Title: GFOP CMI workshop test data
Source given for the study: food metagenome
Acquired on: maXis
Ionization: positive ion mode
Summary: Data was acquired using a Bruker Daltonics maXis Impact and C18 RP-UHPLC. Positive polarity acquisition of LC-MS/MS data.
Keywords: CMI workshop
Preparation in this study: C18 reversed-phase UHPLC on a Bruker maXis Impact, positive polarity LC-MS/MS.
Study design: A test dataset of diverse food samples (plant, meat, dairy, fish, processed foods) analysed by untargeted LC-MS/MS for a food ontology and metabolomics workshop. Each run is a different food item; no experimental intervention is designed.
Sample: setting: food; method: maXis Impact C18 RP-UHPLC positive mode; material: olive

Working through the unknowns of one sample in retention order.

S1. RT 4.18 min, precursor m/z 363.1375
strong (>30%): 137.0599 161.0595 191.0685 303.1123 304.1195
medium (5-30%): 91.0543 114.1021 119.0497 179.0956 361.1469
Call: Small ions: 114.1021 C5H12N3+, 91.0543 C7H7+.

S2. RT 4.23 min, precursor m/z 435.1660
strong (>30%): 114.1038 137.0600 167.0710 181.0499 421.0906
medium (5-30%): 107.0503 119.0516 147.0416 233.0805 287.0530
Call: Not annotated.

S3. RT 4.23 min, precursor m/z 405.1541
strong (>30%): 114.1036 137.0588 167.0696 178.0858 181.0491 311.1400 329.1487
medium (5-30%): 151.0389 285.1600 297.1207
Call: Unassigned.

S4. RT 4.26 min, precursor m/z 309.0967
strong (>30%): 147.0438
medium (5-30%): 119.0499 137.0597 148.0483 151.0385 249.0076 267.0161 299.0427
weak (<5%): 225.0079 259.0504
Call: Ion C15H17O7+, likely [M+H]+ of C15H16O7; structure open. (p = 0.82).
Annotated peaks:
151.0385 = C8H7O3+
147.0438 = C9H7O2+
119.0499 = C8H7O+

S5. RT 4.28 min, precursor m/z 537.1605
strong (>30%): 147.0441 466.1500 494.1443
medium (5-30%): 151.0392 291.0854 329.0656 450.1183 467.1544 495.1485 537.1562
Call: Best ion formula, uncertain: C25H29O13+.

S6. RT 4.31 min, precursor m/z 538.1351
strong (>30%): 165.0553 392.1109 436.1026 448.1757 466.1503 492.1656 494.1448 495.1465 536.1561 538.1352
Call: Precursor loses CO2 to 494.1448.

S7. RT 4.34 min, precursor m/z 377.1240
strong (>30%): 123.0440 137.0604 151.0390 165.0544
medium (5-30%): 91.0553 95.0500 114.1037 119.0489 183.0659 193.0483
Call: Best ion formula, uncertain: C19H21O8+. (p = 0.67).
Annotated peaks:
183.0659 = C9H11O4+
165.0544 = C9H9O3+
151.0390 = C8H7O3+
123.0440 = C7H7O2+
119.0489 = C8H7O+
95.0500 = C6H7O+
91.0553 = C7H7+

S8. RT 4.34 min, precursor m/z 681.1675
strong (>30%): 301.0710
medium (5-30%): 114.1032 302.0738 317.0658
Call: Tentatively Chrysoeriol 7-O-(6''-malonyl-apiosyl-glucoside), COc1cc(-c2cc(=O)c3c(O)cc(OC4OC(COC(=O)CC(=O)O)C(O)C(O)C4OC4OCC(O)(CO)C4O)cc3o2)ccc1O or a related isomer (C30H32O18, [M+H]+). Likely class: Flavonoids. (p = 0.51).
Annotated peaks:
317.0658 = C16H13O7+
301.0710 = C16H13O6+

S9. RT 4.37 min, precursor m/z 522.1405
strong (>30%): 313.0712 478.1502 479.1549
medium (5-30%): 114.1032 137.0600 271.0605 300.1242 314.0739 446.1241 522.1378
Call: Precursor loses CO2 to 478.1502.

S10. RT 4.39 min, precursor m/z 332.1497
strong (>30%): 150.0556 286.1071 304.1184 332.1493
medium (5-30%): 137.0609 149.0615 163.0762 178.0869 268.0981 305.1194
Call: Best ion formula, uncertain: C18H22NO5+. (p = 0.84).
Annotated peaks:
332.1493 = C18H22NO5+ precursor
304.1184 = C16H18NO5+
286.1071 = C16H16NO4+
178.0869 = C10H12NO2+
163.0762 = C10H11O2+
150.0556 = C8H8NO2+

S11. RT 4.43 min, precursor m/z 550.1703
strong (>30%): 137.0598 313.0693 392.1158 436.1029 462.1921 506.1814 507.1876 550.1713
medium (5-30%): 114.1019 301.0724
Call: Precursor loses CO2 to 506.1814.

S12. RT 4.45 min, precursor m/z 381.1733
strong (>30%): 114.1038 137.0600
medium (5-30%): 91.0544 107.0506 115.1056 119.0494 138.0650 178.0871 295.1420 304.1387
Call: Small ions: 91.0544 C7H7+.

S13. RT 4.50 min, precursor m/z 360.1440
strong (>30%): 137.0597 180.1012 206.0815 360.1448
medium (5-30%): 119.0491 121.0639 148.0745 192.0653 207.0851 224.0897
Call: Ion C19H22NO6+, likely [M+H]+ of C19H21NO6; structure open. Likely class: Phenols. (p = 0.79).
Annotated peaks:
360.1448 = C19H22NO6+ precursor
206.0815 = C11H12NO3+
192.0653 = C10H10NO3+
180.1012 = C10H14NO2+
121.0639 = C8H9O+
119.0491 = C8H7O+

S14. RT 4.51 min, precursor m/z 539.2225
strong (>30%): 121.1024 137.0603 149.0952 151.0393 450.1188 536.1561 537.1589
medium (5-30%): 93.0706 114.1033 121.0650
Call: Small ions: 121.0650 C8H9O+.

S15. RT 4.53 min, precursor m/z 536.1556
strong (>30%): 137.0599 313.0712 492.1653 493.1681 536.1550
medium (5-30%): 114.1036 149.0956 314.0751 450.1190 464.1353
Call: Precursor loses CO2 to 492.1653.

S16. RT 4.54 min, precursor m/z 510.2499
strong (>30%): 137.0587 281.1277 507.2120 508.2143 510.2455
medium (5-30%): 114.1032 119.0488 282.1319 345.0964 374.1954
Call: Small ions: 119.0488 C8H7O+.

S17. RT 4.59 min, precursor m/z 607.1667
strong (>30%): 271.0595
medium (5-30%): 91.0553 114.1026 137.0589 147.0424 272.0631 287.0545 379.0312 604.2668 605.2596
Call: Best ion formula, uncertain: C28H31O15+. (p = 0.80).
Annotated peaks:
287.0545 = C15H11O6+
271.0595 = C15H11O5+

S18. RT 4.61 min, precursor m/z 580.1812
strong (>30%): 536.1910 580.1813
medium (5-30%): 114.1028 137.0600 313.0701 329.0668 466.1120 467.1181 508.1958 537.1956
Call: Precursor loses CO2 to 536.1910. Small ions: 114.1028 C5H12N3+.

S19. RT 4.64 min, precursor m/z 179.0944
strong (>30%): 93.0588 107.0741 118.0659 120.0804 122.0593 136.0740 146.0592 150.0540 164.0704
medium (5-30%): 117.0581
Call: Small ions: 120.0804 C8H10N+.

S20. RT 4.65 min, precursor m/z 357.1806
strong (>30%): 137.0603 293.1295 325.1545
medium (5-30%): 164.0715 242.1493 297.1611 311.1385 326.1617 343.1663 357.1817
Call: Ion C20H25N2O4+, likely [M+H]+ of C20H24N2O4; structure open. (p = 0.74).
Structure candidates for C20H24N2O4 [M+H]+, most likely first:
COC(=O)c1cncc(CCC(C)c2cncc(C(=O)OC)c2C)c1C, p=24%
not listed, p=76%
Annotated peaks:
357.1817 = C20H25N2O4+ precursor
343.1663 = C19H23N2O4+
326.1617 = C19H22N2O3+•
325.1545 = C19H21N2O3+
311.1385 = C18H19N2O3+
293.1295 = C18H17N2O2+
164.0715 = C9H10NO2+

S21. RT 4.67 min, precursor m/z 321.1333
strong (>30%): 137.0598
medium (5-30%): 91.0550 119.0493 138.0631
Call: Best ion formula, uncertain: C17H21O6+. (p = 0.51).
Structure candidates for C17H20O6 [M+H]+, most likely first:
Oleacein, CC=C(C=O)C(CC=O)CC(=O)OCCc1ccc(O)c(O)c1, p=30%
CC=C1C(CC(=O)OCCc2ccc(O)c(O)c2)C=COC1O, p=5%
not listed, p=65%
Annotated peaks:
119.0493 = C8H7O+
91.0550 = C7H7+

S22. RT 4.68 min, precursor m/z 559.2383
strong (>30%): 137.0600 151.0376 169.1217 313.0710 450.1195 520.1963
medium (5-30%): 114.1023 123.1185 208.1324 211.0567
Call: Best ion formula, uncertain: C26H39O13+.

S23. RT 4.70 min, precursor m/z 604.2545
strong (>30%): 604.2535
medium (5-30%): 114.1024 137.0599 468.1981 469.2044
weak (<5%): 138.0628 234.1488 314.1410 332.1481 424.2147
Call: Small ions: 114.1024 C5H12N3+.

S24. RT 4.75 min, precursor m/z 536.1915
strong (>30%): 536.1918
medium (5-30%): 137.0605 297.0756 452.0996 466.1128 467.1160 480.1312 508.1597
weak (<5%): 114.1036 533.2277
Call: Precursor loses C2H4 to 508.1597.

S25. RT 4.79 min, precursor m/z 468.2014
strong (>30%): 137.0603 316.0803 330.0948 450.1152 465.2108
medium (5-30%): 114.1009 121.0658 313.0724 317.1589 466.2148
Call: Best ion formula, uncertain: C26H30NO7+.

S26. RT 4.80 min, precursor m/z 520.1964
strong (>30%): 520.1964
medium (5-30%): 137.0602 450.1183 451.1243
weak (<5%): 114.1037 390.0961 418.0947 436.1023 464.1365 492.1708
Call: Ranked ion formulas (unconfirmed): C21H34N3O10S+ (69% of fragment height).

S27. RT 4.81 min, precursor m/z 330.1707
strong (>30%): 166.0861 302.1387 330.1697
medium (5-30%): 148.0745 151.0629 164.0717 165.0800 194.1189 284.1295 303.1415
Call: Precursor loses C2H4 to 302.1387. Ranked ion formulas (unconfirmed): C19H24NO4+ (50% of fragment height). Assuming C19H24NO4+: fragment formulas: 302.1387 C17H20NO4+, 166.0861 C9H12NO2+.

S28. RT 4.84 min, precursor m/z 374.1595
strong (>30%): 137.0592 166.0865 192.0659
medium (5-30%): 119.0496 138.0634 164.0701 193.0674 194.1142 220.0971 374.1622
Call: Ion C20H24NO6+, likely [M+H]+ of C20H23NO6; structure open. (p = 0.76).
Annotated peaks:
374.1622 = C20H24NO6+ precursor
220.0971 = C12H14NO3+
192.0659 = C10H10NO3+
166.0865 = C9H12NO2+
164.0701 = C9H10NO2+
119.0496 = C8H7O+

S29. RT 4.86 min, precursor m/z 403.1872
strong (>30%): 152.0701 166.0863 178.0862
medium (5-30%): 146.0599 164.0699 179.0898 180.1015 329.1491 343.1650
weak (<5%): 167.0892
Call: Best ion formula, uncertain: C21H27N2O6+. (p = 0.77).
Structure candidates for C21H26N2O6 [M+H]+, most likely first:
COC(=O)CCc1c(Cc2[nH]c(C=O)c(C)c2CCC(=O)OC)[nH]c(C=O)c1C, p=12%
not listed, p=88%
Annotated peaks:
343.1650 = C19H23N2O4+
329.1491 = C18H21N2O4+
180.1015 = C10H14NO2+
178.0862 = C10H12NO2+
166.0863 = C9H12NO2+
164.0699 = C9H10NO2+
152.0701 = C8H10NO2+
146.0599 = C9H8NO+

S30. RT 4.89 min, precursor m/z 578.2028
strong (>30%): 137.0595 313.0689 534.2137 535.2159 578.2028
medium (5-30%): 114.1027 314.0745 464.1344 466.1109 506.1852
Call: Precursor loses CO2 to 534.2137. Small ions: 114.1027 C5H12N3+.

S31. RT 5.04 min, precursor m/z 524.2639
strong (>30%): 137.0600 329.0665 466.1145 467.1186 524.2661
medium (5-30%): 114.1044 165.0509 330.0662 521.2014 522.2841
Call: Unknown.

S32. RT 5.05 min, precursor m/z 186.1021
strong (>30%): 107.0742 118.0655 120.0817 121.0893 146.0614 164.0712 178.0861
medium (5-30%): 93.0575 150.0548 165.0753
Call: Small ions: 118.0655 C8H8N+.

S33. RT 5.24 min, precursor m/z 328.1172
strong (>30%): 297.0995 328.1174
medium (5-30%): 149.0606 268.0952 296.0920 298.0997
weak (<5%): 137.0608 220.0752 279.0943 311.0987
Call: Precursor loses CH4O to 296.0920, C2H4O2 to 268.0952. Ranked ion formulas (unconfirmed): C18H18NO5+ (47% of fragment height).

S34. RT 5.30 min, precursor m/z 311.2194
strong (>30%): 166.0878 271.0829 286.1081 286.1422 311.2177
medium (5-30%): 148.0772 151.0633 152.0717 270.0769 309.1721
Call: The ion is C16H32NaO4+. Another ion of the same compound would help confirm this. Some main peaks are unassigned, so the spectrum may be mixed.
